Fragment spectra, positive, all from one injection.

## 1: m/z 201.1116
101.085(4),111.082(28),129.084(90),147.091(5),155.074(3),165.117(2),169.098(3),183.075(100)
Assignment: Tentative composition C10H17O4+. This scan alone may not settle the call. Some main peaks are unassigned, so the spectrum may be mixed. RT 7.2 min.

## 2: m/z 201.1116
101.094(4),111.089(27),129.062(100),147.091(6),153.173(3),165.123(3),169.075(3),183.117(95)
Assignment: Tentative composition C10H17O4+. This scan alone may not settle the call. Some main peaks are unassigned, so the spectrum may be mixed. RT 7.1 min.

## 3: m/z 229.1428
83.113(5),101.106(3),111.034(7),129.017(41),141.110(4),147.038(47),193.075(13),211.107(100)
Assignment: Tentative composition C12H21O4+. This scan alone may not settle the call. Some main peaks are unassigned, so the spectrum may be mixed. RT 7.2 min.

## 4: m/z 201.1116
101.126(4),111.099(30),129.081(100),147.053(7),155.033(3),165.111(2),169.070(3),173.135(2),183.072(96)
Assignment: Tentative composition C10H17O4+. This scan alone may not settle the call. Some main peaks are unassigned, so the spectrum may be mixed. RT 7.2 min.

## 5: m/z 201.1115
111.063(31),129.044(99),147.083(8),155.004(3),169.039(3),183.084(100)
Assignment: Tentative composition C10H17O4+. This scan alone may not settle the call. Some main peaks are unassigned, so the spectrum may be mixed. RT 7.2 min.

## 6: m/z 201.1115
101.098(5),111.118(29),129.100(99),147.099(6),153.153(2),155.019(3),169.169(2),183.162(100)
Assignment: Tentative composition C10H17O4+. This scan alone may not settle the call. Some main peaks are unassigned, so the spectrum may be mixed. RT 7.1 min.

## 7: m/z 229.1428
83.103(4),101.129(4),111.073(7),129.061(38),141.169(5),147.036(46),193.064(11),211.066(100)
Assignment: Tentative composition C12H21O4+. This scan alone may not settle the call. Some main peaks are unassigned, so the spectrum may be mixed. RT 7.2 min.

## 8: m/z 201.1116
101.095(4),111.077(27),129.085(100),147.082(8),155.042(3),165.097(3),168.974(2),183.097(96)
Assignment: Tentative composition C10H17O4+. This scan alone may not settle the call. Some main peaks are unassigned, so the spectrum may be mixed. RT 7.2 min.

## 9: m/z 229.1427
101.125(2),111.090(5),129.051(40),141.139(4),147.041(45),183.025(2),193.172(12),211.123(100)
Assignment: Tentative composition C12H21O4+. This scan alone may not settle the call. Some main peaks are unassigned, so the spectrum may be mixed. RT 7.2 min.

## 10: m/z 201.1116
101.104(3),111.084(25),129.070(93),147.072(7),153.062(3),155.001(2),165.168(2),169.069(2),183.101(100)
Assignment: Tentative composition C10H17O4+. This scan alone may not settle the call. RT 7.1 min.
Annotated peaks: 183.101 = C10H15O3+; 129.070 = C10H9+

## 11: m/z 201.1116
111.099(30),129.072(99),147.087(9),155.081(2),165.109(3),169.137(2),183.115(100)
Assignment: Tentative composition C10H17O4+. This scan alone may not settle the call. Some main peaks are unassigned, so the spectrum may be mixed. RT 7.0 min.

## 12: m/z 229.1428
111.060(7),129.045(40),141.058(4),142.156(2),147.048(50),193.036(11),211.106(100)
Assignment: Tentative composition C12H21O4+. This scan alone may not settle the call. Some main peaks are unassigned, so the spectrum may be mixed. RT 7.1 min.

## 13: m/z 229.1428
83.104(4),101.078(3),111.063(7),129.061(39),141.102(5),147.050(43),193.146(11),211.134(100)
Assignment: Tentative composition C12H21O4+. This scan alone may not settle the call. RT 7.1 min.
Annotated peaks: 211.134 = C12H19O3+

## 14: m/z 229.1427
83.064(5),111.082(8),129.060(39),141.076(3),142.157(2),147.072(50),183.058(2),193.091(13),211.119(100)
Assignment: Tentative composition C12H21O4+. This scan alone may not settle the call. Some main peaks are unassigned, so the spectrum may be mixed. RT 7.1 min.

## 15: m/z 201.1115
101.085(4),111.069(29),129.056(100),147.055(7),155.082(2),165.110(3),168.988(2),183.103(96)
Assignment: Tentative composition C10H17O4+. This scan alone may not settle the call. RT 7.1 min.
Annotated peaks: 183.103 = C10H15O3+; 129.056 = C6H9O3+

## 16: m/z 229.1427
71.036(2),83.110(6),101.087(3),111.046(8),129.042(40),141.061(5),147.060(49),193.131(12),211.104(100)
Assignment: Ion formula C12H21O4+; adduct and structure open. This scan alone may not settle the call. Some main peaks are unassigned, so the spectrum may be mixed. RT 7.1 min.

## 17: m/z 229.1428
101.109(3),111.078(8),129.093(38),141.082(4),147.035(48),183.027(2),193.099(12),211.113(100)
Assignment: Tentative composition C12H21O4+. This scan alone may not settle the call. Some main peaks are unassigned, so the spectrum may be mixed. RT 7.2 min.

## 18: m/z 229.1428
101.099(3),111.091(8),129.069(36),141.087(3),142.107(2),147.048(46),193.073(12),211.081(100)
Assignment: Tentative composition C12H21O4+. This scan alone may not settle the call. Some main peaks are unassigned, so the spectrum may be mixed. RT 7.0 min.

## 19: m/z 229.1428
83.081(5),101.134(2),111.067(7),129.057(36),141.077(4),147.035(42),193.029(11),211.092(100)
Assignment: Tentative composition C12H21O4+. This scan alone may not settle the call. Some main peaks are unassigned, so the spectrum may be mixed. RT 7.1 min.

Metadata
Source: Homo sapiens
Instrument: LTQ Orbitrap Velos (Thermo Scientific)
This injection: material: maternal plasma
Study: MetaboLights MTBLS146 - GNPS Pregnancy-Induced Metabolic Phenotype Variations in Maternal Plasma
